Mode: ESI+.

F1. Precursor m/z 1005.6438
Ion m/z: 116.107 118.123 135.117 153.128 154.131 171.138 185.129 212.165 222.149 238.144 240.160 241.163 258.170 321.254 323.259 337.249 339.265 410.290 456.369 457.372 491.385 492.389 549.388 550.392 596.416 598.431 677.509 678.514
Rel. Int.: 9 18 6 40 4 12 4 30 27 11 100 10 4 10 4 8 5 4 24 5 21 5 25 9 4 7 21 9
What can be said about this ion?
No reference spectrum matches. No confident formula. By mass alone: 171.138 C10H19O2+, 153.128 C10H17O+, 135.117 C10H15+, 118.123 C6H16NO+, 116.107 C6H14NO+. It comes off at 488 s.

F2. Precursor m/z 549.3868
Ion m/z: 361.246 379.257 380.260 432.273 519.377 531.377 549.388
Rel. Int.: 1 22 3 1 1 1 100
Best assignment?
Tentative composition C29H54N2NaO6+. Class: Carboxylic acids and derivatives. Estimated probability 0.62. It comes off at 489 s.
Fragment ions: 549.388: C29H54N2NaO6+ precursor; 531.377: C29H52N2NaO5+; 379.257: C19H36N2NaO4+

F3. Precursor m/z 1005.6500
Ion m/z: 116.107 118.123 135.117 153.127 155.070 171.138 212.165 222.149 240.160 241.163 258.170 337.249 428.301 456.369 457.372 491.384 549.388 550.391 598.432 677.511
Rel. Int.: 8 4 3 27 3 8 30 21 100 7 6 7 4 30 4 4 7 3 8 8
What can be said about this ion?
Tentative composition C52H89N6O13+. This ion alone may not settle the call. Estimated probability 0.52. It comes off at 491 s.
Fragment ions: 491.384: C29H51N2O4+; 337.249: C19H33N2O3+; 258.170: C13H24NO4+; 240.160: C13H22NO3+; 222.149: C13H20NO2+; 212.165: C12H22NO2+; 171.138: C10H19O2+; 153.127: C10H17O+; 118.123: C6H16NO+; 116.107: C6H14NO+

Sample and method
Organism: Variovorax sp. YR750
Instrument: Q Exactive
Run details: material: culture supernatant; medium: R2A; method: C18 reverse phase, positive mode, Q Exactive; strain: Variovorax sp. YR750; extract: methanol-water (1:1)
Data set: Populus trees 153 microbial isolates
MassIVE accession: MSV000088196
